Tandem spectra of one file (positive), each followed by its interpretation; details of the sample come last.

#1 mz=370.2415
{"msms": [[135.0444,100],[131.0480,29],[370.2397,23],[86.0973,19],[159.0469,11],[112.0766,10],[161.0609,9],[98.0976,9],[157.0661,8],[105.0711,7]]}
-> Main product ions: 135.0444 C8H7O2+, 131.0480 C9H7O+, 86.0973 C5H12N+. Tentatively O=C(C=CCCCCCCC=Cc1ccc2c(c1)OCO2)N1CCCCC1 (C23H31NO3, [M+H]+). Class: Benzodioxoles. tR 7.3 min.
Chance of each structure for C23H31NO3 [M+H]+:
- O=C(C=CCCCCCCC=Cc1ccc2c(c1)OCO2)N1CCCCC1, p=56%
- other, p=44%

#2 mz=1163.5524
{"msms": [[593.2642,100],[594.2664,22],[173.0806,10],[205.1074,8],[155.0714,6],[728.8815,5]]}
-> Ion formula C68H76N4NaO12+; adduct and structure open. Another ion of the same compound would help confirm this. Much of the strong signal is not assigned to this ion. tR 6.7 min.

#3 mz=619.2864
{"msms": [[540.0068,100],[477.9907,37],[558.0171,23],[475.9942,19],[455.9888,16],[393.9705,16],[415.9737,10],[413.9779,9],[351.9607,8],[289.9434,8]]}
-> Ion formula C36H40N2NaO6+; adduct and structure open. Another ion of the same compound would help confirm this. Much of the strong signal is not assigned to this ion. tR 6.9 min.

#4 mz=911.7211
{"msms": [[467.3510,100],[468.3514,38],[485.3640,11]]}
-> Best ion formula, uncertain: C58H96NaO6+. Another ion of the same compound would help confirm this. tR 7.3 min.

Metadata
Organism: Homo sapiens
Mass spectrometer: maXis
Preparation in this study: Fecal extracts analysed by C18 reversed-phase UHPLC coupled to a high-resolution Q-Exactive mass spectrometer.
This injection: clinical group: ulcerative colitis; material: feces
Study: IBD Severity Part 2 Human Samples
Keywords: Human, IBD, Fecal, Serum
